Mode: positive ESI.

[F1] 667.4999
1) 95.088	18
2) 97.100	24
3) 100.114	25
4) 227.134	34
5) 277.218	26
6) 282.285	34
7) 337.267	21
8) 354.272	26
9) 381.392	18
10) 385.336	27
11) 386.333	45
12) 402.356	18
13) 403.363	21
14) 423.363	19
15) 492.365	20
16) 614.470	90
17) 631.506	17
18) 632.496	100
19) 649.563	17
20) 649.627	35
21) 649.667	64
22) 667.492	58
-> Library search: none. Formula: undetermined. Small ions: 100.114 C6H14N+, 97.100 C7H13+. Retention time: 9.5 min.

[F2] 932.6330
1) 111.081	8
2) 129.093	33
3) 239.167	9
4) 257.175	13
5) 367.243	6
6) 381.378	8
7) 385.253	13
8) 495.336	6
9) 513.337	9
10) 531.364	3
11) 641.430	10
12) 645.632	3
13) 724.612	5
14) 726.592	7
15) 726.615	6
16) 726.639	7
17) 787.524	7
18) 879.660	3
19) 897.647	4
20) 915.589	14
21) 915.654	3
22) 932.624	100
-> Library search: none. Formula: undetermined. Small ions: 129.093 C7H13O2+. Retention time: 9.2 min.

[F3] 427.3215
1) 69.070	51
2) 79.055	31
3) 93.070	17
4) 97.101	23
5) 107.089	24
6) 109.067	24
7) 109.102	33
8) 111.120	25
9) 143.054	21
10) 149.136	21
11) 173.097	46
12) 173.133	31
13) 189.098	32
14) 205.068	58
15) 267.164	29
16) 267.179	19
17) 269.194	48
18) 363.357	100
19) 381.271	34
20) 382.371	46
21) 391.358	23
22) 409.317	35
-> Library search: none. Formula: undetermined. Small ions: 109.102 C8H13+, 97.101 C7H13+, 79.055 C6H7+, 69.070 C5H9+. Retention time: 9.2 min.

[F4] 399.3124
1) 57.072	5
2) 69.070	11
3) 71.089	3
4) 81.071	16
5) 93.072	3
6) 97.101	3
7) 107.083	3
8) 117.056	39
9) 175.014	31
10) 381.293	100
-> Best ion formula, uncertain: C23H43O5+. Retention time: 9.2 min.

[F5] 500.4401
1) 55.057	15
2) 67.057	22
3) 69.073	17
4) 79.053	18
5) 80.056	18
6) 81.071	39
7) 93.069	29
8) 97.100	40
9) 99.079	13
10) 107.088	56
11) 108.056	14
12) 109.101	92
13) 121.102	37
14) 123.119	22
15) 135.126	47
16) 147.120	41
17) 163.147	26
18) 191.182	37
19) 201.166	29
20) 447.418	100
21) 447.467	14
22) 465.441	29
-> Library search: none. Formula: undetermined. Small ions: 121.102 C9H13+, 97.100 C7H13+, 81.071 C6H9+. Retention time: 9.7 min.

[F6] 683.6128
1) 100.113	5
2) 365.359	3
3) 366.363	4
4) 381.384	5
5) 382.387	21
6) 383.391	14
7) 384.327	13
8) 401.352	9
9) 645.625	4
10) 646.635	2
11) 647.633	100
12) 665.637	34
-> Best ion formula, uncertain: C44H79N2O3+. Another ion of the same compound would help confirm this. Much of the strong signal is not assigned to this ion. Retention time: 9.2 min.

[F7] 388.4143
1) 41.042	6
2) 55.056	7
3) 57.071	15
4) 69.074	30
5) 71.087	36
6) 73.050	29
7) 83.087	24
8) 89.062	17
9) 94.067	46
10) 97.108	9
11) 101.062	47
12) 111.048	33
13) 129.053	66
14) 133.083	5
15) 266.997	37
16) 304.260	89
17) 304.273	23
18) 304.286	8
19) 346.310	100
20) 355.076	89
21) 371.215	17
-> Best ion formula, uncertain: C24H54NO2+. Another ion of the same compound would help confirm this. Much of the strong signal is not assigned to this ion. Retention time: 9.6 min.

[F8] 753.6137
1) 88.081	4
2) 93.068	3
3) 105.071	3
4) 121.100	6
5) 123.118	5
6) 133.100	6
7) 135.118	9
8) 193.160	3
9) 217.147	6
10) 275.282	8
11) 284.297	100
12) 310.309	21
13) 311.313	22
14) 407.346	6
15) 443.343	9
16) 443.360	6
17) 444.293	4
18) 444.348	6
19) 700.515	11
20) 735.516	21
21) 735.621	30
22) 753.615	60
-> Best ion formula, uncertain: C45H82N2NaO5+. Another ion of the same compound would help confirm this. Retention time: 9.4 min.
Peak assignments: 753.615 C45H82N2NaO5+ precursor | 443.343 C22H48N2NaO5+ | 310.309 C20H40NO+ | 284.297 C18H38NO+ | 135.118 C10H15+ | 123.118 C9H15+

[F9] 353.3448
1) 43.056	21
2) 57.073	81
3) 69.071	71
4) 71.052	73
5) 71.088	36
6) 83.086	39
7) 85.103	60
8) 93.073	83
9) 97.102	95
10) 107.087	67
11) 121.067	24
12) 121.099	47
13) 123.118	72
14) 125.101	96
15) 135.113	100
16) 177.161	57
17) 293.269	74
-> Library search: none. Formula: undetermined. Small ions: 123.118 C9H15+, 97.102 C7H13+, 83.086 C6H11+, 69.071 C5H9+, 43.056 C3H7+. Retention time: 9.3 min.

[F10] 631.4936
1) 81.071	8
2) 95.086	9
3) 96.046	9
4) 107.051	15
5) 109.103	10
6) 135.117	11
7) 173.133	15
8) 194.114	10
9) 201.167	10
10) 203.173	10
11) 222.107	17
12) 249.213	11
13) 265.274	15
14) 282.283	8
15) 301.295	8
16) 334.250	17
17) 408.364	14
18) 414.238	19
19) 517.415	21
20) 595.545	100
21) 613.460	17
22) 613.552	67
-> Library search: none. Formula: undetermined. Small ions: 173.133 C13H17+, 109.103 C8H13+, 96.046 C5H6NO+, 81.071 C6H9+. Retention time: 9.5 min.

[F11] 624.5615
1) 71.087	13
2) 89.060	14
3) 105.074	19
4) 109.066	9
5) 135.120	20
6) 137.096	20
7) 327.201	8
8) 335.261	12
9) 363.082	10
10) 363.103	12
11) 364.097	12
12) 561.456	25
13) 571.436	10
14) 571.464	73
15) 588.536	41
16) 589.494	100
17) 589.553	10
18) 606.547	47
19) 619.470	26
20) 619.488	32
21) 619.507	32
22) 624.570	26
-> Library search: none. Formula: undetermined. Losses from the precursor: H2O to 606.547. Small ions: 89.060 C4H9O2+, 71.087 C5H11+. Retention time: 9.7 min.

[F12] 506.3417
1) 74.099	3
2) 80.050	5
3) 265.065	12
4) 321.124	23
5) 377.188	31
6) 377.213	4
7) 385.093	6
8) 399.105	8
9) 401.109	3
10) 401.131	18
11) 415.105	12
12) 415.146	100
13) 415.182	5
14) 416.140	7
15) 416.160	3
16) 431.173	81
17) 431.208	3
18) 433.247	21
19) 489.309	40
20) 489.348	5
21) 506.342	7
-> Best ion formula, uncertain: C29H49NO4P+. This scan alone may not settle the call. Much of the strong signal is not assigned to this ion. Retention time: 9.5 min.

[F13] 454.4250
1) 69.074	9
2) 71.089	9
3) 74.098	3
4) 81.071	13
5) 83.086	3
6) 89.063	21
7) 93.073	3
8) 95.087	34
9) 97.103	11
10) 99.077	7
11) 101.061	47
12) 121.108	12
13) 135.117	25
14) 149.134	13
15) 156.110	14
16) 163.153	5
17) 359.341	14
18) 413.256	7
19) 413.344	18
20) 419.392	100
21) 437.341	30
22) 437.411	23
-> Best ion formula, uncertain: C28H56NO3+. Retention time: 9.7 min.
Peak assignments: 419.392 C28H51O2+ (H2O + NH3 lost) | 149.134 C11H17+ | 135.117 C10H15+ | 101.061 C5H9O2+ | 97.103 C7H13+ | 95.087 C7H11+ | 81.071 C6H9+

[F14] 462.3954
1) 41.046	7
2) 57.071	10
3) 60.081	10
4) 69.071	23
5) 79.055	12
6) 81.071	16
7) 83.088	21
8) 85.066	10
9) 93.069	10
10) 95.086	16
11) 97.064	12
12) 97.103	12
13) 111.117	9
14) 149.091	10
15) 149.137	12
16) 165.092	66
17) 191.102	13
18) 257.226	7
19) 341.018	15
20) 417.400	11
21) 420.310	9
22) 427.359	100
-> Best ion formula, uncertain: C29H52NO3+. Retention time: 9.8 min.
Peak assignments: 427.359 C29H47O2+ (H2O + NH3 lost) | 257.226 C19H29+ | 165.092 C10H13O2+ | 111.117 C8H15+ | 97.064 C6H9O+ | 95.086 C7H11+ | 93.069 C7H9+ | 85.066 C5H9O+ | 81.071 C6H9+ | 79.055 C6H7+ | 69.071 C5H9+ | 60.081 C3H10N+ | 57.071 C4H9+

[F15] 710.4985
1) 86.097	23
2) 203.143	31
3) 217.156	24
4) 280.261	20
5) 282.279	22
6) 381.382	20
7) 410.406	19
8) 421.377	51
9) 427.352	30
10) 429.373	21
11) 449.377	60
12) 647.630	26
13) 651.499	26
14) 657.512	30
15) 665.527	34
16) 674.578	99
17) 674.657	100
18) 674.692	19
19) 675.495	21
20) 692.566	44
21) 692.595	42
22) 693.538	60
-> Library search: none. Formula: undetermined. Small ions: 86.097 C5H12N+. Retention time: 9.7 min.

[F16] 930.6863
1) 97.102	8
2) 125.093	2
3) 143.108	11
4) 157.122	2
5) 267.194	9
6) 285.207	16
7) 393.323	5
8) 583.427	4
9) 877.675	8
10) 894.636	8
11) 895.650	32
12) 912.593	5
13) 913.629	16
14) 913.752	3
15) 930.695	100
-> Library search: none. Formula: undetermined. Losses from the precursor: H2O + NH3 to 895.650. Small ions: 143.108 C8H15O2+, 97.102 C7H13+. Retention time: 9.7 min.

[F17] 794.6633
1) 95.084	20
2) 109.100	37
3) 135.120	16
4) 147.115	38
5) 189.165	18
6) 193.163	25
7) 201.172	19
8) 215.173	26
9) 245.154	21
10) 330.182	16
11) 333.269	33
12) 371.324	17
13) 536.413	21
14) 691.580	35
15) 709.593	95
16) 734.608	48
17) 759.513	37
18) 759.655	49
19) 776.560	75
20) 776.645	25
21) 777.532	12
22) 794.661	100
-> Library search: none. Formula: undetermined. Retention time: 9.7 min.

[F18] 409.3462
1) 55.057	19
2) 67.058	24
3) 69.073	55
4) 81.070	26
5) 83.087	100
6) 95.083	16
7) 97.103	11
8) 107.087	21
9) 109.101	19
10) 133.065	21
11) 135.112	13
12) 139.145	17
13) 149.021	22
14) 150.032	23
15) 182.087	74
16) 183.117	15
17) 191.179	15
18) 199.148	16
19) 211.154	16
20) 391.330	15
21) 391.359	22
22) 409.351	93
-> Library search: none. Formula: undetermined. Small ions: 107.087 C8H11+, 83.087 C6H11+, 81.070 C6H9+. Retention time: 9.6 min.

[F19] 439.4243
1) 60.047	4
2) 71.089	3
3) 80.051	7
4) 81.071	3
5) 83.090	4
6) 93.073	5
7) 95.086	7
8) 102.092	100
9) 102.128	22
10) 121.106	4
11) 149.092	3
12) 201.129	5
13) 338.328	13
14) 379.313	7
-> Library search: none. Tentative formulas, best first: C27H55N2O2+ 0.30. Small ions: 102.128 C6H16N+, 95.086 C7H11+, 80.051 C5H6N+. Retention time: 9.8 min.

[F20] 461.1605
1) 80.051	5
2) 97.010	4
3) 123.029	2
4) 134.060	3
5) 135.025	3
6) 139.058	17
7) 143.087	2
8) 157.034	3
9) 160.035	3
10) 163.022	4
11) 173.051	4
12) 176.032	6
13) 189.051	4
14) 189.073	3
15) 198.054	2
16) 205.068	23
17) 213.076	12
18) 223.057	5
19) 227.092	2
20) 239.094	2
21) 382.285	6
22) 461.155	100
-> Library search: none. Formula: undetermined. Small ions: 143.087 C11H11+, 80.051 C5H6N+. Retention time: 9.3 min.

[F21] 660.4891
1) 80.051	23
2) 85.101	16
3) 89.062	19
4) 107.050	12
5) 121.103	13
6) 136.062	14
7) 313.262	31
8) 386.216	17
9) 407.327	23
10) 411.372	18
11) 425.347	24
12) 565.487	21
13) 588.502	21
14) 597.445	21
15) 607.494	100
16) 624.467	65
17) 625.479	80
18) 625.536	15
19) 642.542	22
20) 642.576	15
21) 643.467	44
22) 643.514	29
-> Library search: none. Formula: undetermined. Losses from the precursor: NH3 to 643.467, 2 H2O to 624.467. Small ions: 121.103 C9H13+, 85.101 C6H13+, 80.051 C5H6N+. Retention time: 9.7 min.

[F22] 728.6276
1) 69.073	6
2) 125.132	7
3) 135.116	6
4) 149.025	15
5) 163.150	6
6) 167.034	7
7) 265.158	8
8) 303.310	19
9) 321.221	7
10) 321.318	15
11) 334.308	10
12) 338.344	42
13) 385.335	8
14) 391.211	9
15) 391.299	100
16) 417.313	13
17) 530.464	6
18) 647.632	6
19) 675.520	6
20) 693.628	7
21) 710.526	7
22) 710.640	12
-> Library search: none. Formula: undetermined. Small ions: 125.132 C9H17+. Retention time: 9.8 min.

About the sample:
Source given for the study: unidentified soil organisms
Acquired on: TripleTOF 5600
Study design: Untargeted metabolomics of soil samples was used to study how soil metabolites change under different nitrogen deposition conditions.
Sample metadata: method: positive mode, TripleTOF 5600; material: soil
Data set: Nitrogen deposition soil samples
Accession: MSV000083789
